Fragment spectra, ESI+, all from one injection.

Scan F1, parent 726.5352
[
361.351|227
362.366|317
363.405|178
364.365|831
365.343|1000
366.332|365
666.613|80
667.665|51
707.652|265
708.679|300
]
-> Best ion formula, uncertain: C41H75NO7P+. What was isolated is the M+2 isotope of that ion. It comes off at 55.6 min.

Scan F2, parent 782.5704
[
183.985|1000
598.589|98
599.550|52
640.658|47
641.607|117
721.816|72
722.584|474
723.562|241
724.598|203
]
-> Best ion formula, uncertain: C44H81NO8P+. Much of the strong signal is not assigned to this ion. It comes off at 55.7 min.

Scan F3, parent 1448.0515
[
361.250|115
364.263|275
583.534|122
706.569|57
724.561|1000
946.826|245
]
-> Composition C82H149N2O14P2+; not identified further. This ion alone may not settle the call. Much of the strong signal is not assigned to this ion. It comes off at 55.8 min.

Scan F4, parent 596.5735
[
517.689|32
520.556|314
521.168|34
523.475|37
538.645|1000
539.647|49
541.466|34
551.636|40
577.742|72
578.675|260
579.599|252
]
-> Reads as inorganic or metal-containing ion. Estimated probability 0.65. It comes off at 55.8 min.

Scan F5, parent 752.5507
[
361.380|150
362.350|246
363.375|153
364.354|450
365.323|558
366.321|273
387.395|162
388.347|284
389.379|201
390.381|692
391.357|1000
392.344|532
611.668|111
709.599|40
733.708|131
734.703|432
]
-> Composition C43H77NO7P+; not identified further. What was isolated is the M+2 isotope of that ion. It comes off at 55.9 min.

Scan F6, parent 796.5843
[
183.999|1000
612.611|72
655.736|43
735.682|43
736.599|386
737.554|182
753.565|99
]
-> Best ion formula, uncertain: C45H83NO8P+. A better scan would help confirm this. It comes off at 56.0 min.

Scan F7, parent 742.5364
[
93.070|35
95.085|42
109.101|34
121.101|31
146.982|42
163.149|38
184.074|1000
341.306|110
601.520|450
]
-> Best ion formula, uncertain: C41H77NO8P+. Likely class: Glycerophospholipids. Estimated probability 0.82. It comes off at 56.0 min.
Annotated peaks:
- 601.520 = C39H69O4+
- 341.306 = C21H41O3+
- 184.074 = C5H15NO4P+
- 95.085 = C7H11+

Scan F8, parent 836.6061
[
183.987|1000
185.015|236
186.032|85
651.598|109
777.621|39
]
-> Best ion formula, uncertain: C48H85NO8P+. What was isolated is the M+2 isotope of that ion. It comes off at 56.1 min.

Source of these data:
Source: Homo sapiens
Instrument: LTQ Orbitrap Velos
Preparation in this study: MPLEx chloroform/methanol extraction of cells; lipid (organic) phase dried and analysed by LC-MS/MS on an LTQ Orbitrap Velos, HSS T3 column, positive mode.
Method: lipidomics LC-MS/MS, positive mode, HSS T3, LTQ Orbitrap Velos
Material: primary lung fibroblasts
Treatment: mock infection (no virus)
Time: 12 h
Dataset: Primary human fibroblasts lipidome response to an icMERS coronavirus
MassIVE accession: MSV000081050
